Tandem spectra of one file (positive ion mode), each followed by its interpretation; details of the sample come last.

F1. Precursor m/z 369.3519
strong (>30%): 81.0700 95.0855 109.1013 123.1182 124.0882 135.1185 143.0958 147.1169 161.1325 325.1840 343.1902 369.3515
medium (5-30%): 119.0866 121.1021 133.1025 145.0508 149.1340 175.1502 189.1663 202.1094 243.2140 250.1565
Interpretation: Small ions: 161.1325 C12H17+, 147.1169 C11H15+, 109.1013 C8H13+, 95.0855 C7H11+, 81.0700 C6H9+. tR 3.5 min.

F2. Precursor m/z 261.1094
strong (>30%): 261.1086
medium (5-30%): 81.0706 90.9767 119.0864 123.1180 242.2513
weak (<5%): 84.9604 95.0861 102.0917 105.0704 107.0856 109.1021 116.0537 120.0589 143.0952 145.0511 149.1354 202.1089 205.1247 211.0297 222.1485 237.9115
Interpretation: Likely inorganic or metal-containing ion. This scan alone may not settle the call. Confidence 0.69. tR 3.9 min.

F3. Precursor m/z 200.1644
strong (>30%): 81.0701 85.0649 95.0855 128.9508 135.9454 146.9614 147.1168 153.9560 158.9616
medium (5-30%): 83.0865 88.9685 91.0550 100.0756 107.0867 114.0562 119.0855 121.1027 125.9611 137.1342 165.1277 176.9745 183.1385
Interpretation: The ion is C11H22NO2+. tR 3.7 min.

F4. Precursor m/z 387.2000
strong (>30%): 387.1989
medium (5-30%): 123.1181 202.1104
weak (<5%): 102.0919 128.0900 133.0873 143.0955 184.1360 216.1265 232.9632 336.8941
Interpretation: Ion formula probably C17H32NaO8+. Another ion of the same compound would help confirm this. tR 3.8 min.

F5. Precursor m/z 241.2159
strong (>30%): 79.0544 [C6H7+] 81.0701 [C6H9+] 83.0857 [C6H11+] 93.0700 [C7H9+] 95.0856 [C7H11+] 97.0650 [C6H9O+] 97.1012 [C7H13+] 107.0857 [C8H11+] 109.1011 [C8H13+] 121.1013 123.1183 125.0962 [C8H13O+] 129.0548 135.1169 161.1347 197.0151 200.2006 205.1979 207.1381
medium (5-30%): 85.1020 [C6H13+] 127.1131 133.1031
Interpretation: C15H29O2+; most likely C15H28O2 as [M+H]+. No structure assigned. Confidence 0.83. tR 3.6 min.

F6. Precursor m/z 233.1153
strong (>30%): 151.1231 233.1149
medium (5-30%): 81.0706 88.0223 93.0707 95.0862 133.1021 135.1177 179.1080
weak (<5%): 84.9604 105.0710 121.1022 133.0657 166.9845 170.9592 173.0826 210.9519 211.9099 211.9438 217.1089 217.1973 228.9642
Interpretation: Small ions: 151.1231 C9H15N2+, 133.1021 C10H13+, 95.0862 C7H11+, 93.0707 C7H9+, 81.0706 C6H9+. tR 3.8 min.

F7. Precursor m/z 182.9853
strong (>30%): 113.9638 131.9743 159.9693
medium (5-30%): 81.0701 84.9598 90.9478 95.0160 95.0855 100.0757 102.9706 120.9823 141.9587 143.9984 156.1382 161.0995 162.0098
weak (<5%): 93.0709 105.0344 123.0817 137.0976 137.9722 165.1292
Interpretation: Likely inorganic or metal-containing ion. Confidence 0.80. tR 3.6 min.

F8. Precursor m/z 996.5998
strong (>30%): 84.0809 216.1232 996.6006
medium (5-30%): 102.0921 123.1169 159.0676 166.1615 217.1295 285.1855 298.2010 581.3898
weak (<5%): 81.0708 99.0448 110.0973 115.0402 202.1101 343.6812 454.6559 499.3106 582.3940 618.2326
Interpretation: Small ions: 102.0921 C5H12NO+, 84.0809 C5H10N+. tR 3.6 min.

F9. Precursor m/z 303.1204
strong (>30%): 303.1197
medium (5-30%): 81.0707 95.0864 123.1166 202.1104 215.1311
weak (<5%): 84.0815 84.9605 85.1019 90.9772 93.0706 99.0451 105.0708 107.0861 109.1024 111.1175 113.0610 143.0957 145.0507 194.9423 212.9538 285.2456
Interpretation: Small ions: 111.1175 C8H15+, 107.0861 C8H11+, 105.0708 C8H9+, 95.0864 C7H11+, 93.0706 C7H9+, 85.1019 C6H13+, 84.0815 C5H10N+, 81.0707 C6H9+. tR 3.7 min.

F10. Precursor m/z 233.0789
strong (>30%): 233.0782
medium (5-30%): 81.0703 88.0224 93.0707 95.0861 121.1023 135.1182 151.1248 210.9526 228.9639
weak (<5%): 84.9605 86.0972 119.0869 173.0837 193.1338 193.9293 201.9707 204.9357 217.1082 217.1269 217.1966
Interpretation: Small ions: 95.0861 C7H11+, 93.0707 C7H9+, 86.0972 C5H12N+, 81.0703 C6H9+. tR 3.6 min.

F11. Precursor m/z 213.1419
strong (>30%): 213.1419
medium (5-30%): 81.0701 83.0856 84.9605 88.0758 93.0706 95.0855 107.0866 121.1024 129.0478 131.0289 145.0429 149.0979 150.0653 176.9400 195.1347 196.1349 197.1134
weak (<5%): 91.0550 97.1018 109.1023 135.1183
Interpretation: Small ions: 97.1018 C7H13+, 95.0855 C7H11+, 93.0706 C7H9+, 83.0856 C6H11+, 81.0701 C6H9+. tR 3.5 min.

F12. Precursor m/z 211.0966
strong (>30%): 105.0336 [C7H5O+ benzoyl] 149.0598 [C9H9O2+ (*CCOC(=O)c1ccccc1)]
medium (5-30%): 81.0700 [C6H9+] 86.0966 95.0856 [C7H11+] 106.0370 150.0632
weak (<5%): 95.0501 107.0867 109.1014
Interpretation: Likely 2-(2-Hydroxyethoxy)ethyl benzoate, O=C(OCCOCCO)c1ccccc1 (C11H14O4, [M+H]+). Class: Benzene and substituted derivatives. Confidence 0.74. tR 3.5 min.
Candidates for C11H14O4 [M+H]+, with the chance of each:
- 2-(2-Hydroxyethoxy)ethyl benzoate, O=C(OCCOCCO)c1ccccc1: 0.74
- not listed: 0.26

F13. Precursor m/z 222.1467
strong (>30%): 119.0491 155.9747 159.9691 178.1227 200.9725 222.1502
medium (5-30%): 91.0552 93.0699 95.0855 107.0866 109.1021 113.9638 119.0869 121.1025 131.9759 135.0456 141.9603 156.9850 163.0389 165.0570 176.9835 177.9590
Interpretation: Small ions: 109.1021 C8H13+, 95.0855 C7H11+. tR 3.8 min.

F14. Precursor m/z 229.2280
strong (>30%): 184.1696 [C11H22NO+] 229.2273 [C13H29N2O+ (precursor)]
medium (5-30%): 95.0856 [C7H11+] 113.0961 [C7H13O+] 185.1730
weak (<5%): 127.1118 [C8H15O+ (*C(=O)CCCCCCC)] 212.1648
Interpretation: Likely N-[3-(dimethylamino)propyl]octanamide, CCCCCCCC(=O)NCCCN(C)C (C13H28N2O, [M+H]+). Class: Fatty Acyls. Confidence 0.77. tR 3.5 min.
Candidates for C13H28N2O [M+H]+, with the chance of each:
- N-[3-(dimethylamino)propyl]octanamide, CCCCCCCC(=O)NCCCN(C)C: 0.77
- not listed: 0.23

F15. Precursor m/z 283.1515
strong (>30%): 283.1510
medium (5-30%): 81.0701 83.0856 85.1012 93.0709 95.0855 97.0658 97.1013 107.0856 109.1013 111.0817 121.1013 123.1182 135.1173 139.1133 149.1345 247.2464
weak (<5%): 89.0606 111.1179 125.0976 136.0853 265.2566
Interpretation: Small ions: 109.1013 C8H13+, 107.0856 C8H11+, 97.1013 C7H13+, 97.0658 C6H9O+, 95.0855 C7H11+, 89.0606 C4H9O2+, 85.1012 C6H13+, 83.0856 C6H11+, 81.0701 C6H9+. tR 3.8 min.

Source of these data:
Organisms in the study include: Homo sapiens, Propionibacterium acnes
Mass spectrometer: Q Exactive
Preparation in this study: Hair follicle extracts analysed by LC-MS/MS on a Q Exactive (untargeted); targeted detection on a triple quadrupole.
Sample: material: hair follicle extract
Project: hair follicles propimycin detection
Tags: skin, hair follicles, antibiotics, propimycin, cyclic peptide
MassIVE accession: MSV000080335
